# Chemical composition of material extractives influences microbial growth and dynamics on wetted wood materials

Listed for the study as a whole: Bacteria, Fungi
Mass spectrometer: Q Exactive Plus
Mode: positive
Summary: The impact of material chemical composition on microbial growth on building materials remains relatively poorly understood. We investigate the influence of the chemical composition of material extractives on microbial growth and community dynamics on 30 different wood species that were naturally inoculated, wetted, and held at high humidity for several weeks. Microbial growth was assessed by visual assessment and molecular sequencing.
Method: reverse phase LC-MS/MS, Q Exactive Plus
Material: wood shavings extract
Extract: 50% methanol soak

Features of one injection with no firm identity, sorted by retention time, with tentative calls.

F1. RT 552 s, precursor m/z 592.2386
'358.138','24.1'
'346.136','66.7' C11H24NO11+
'345.133','31.0' C19H21O6+
'340.129','75.2' C20H20O5+•
'329.099','61.6'
'328.129','64.5' C19H20O5+•
'327.123','22.8' C19H19O5+
'322.120','32.5' C20H18O4+•
'314.110','55.8' C25H14+•
'313.108','41.4' C18H17O5+
'310.119','100.0' C19H18O4+•
'298.119','35.6' C18H18O4+•
'207.065','13.6' C11H11O4+
'206.093','33.4' C12H14O3+•
'188.083','29.4' C12H12O2+•
'183.065','50.7' C9H11O4+
'181.049','81.2' C9H9O4+
'180.078','25.4' C10H12O3+•
'179.070','22.2' C10H11O3+
'177.054','14.0' C10H9O3+
'162.068','55.8' C10H10O2+•
'161.059','22.3' C10H9O2+
'155.070','35.0' C8H11O3+
'153.054','46.2' C8H9O3+
'149.060','38.0' C9H9O2+
'147.044','24.7' C9H7O2+
'137.060','40.6' C8H9O2+
'123.044','20.3' C7H7O2+
Assignment: Tentative composition C29H38NO12+. Estimated probability 0.58.

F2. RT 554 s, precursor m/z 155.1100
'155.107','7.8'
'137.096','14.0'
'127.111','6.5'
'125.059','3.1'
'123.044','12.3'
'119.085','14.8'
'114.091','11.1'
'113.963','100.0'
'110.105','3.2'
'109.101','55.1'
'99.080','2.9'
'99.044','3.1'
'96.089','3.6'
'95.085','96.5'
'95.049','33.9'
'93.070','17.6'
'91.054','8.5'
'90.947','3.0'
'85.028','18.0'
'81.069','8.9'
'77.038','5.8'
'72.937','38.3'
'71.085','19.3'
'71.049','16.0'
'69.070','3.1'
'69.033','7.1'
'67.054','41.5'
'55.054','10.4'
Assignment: Formula: undetermined. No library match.

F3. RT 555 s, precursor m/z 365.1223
'250.723','3.8'
'197.081','14.3' C10H13O4+ (loss of C8H8O4)
'196.883','3.6'
'193.085','4.5' C11H13O3+ (loss of C7H8O5)
'192.077','24.4'
'183.065','4.7' C9H11O4+ (loss of C9H10O4)
'181.049','12.7' C9H9O4+ (loss of C9H12O4)
'180.073','3.8'
'179.070','71.8' C10H11O3+ (loss of C8H10O5)
'175.075','3.5'
'169.049','100.0' C8H9O4+ (loss of C10H12O4)
'168.074','6.0'
'167.070','20.8' C9H11O3+ (loss of C9H10O5)
'163.038','3.8'
'161.060','19.4' C10H9O2+
'155.034','15.8' C7H7O4+
'151.075','3.6'
'151.039','17.5' C8H7O3+
'149.059','5.4' C9H9O2+
'147.044','84.7' C9H7O2+
'141.054','22.6' C7H9O3+
'137.059','15.7' C8H9O2+
'127.039','31.9' C6H7O3+
'125.059','13.4' C7H9O2+
'119.049','23.0' C8H7O+
'109.028','13.4' C6H5O2+
'107.049','3.9'
'55.018','6.0' C3H3O+
Assignment: [2M+H]+ of C9H10O4; best candidate, uncertain: Syringaldehyde, COc1cc(C=O)cc(OC)c1O. Another ion of the same compound would help confirm this. Estimated probability 0.66.

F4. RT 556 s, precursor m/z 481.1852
'297.111','11.0' C18H17O4+ (loss of C9H12O4)
'285.113','11.4' C17H17O4+ (loss of C10H12O4)
'269.081','3.2'
'265.086','7.8' C17H13O3+
'253.086','3.4'
'225.092','2.4'
'209.081','2.1'
'198.203','1.9'
'181.050','2.3'
'179.071','3.0'
'167.070','8.5' C9H11O3+
'161.059','3.4'
'151.076','2.3'
'149.060','2.1'
'147.045','2.2'
'143.086','1.9'
'139.039','1.8'
'138.063','2.1'
'137.059','100.0' C8H9O2+
Assignment: Tentative composition C27H29O8+. Estimated probability 0.86.

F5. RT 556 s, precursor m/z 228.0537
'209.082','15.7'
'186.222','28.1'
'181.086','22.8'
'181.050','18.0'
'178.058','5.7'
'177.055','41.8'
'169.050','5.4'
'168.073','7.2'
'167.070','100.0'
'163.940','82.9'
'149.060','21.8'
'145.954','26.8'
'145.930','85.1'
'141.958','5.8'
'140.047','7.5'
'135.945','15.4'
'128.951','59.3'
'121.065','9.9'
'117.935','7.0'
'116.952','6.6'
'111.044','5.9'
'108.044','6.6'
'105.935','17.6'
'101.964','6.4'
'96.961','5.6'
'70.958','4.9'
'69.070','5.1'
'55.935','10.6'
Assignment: Low-mass fragments fit 111.044 C6H7O2+, 69.070 C5H9+. Formula: undetermined. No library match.

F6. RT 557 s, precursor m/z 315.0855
'315.086','100.0' precursor
'300.061','30.0' C16H12O6+•
'283.096','43.9'
'282.052','15.5' C16H10O5+•
'265.085','5.5'
'255.103','4.6'
'254.056','6.6' C15H10O4+•
'251.071','3.7' C16H11O3+ (loss of CH2O2 + H2O)
'223.077','10.8'
'211.945','3.3'
'182.129','2.9'
'161.060','6.8' C10H9O2+ (loss of C7H6O4)
'151.076','4.7'
'150.027','4.3'
'149.059','23.9' C9H9O2+ (loss of C8H6O4)
'149.023','4.1' C8H5O3+ (loss of C9H10O3)
'92.057','14.0'
'91.054','24.8' C7H7+
'63.971','2.6'
Assignment: C17H15O6+; most likely C17H14O6 as [M+H]+. No structure assigned. Estimated probability 0.97.

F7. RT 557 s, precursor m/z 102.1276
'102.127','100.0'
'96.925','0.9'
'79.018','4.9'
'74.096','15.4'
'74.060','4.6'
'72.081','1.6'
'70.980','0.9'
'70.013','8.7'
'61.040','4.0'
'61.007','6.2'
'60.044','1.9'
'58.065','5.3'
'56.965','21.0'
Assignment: The ion is C6H16N+.

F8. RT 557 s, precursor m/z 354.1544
'259.095','12.6' C15H15O4+ (loss of C2H9NO3)
'232.073','13.7' C13H12O4+•
'227.071','5.6' C14H11O3+ (loss of C3H13NO4)
'222.083','4.0'
'221.080','49.6' C12H13O4+ (loss of C5H11NO3)
'218.093','6.8'
'217.086','15.7' C13H13O3+ (loss of C4H11NO4)
'213.091','15.1' C14H13O2+ (loss of C3H11NO5)
'209.079','3.5'
'202.098','6.3'
'189.091','4.0'
'188.083','15.0' C12H12O2+•
'181.049','6.6' C9H9O4+ (loss of C8H15NO3)
'151.075','55.9' C9H11O2+
'135.044','100.0' C8H7O2+
'129.054','15.2' C6H9O3+
'107.049','41.1' C7H7O+
'99.044','13.7' C5H7O2+
'81.033','63.4' C5H5O+
'71.937','3.0'
'69.033','32.1' C4H5O+
Assignment: C17H24NO7+; most likely C17H20O7 as [M+NH4]+. No structure assigned. Estimated probability 0.89.
